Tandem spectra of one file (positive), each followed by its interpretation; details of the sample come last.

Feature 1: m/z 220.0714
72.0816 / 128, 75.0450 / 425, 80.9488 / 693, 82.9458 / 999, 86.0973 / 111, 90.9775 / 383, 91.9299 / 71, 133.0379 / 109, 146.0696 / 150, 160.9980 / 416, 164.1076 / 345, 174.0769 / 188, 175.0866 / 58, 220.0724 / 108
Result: Best ion formula, uncertain: C6H16NNaO4P+. This ion alone may not settle the call. Some main peaks are unassigned, so the spectrum may be mixed. RT = 105 s

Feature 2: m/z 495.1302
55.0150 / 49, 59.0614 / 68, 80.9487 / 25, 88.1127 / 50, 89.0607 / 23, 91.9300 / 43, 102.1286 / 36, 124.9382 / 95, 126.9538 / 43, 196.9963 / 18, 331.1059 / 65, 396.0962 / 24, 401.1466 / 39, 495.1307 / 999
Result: Fragments with one fitting formula: 102.1286 C6H16N+, 89.0607 C4H9O2+, 88.1127 C5H14N+, 59.0614 C2H7N2+. Possible markers: 89.0607 (polyethylene glycol unit). No formula scored well. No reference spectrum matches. RT = 109 s

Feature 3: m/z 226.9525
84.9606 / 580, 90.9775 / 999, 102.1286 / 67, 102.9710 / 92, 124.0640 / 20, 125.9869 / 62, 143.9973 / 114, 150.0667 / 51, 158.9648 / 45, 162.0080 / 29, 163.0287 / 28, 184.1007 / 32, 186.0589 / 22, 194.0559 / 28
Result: Likely inorganic or metal-containing ion. RT = 111 s

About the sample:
Source: Homo sapiens
Instrument: Q-Exactive
Preparation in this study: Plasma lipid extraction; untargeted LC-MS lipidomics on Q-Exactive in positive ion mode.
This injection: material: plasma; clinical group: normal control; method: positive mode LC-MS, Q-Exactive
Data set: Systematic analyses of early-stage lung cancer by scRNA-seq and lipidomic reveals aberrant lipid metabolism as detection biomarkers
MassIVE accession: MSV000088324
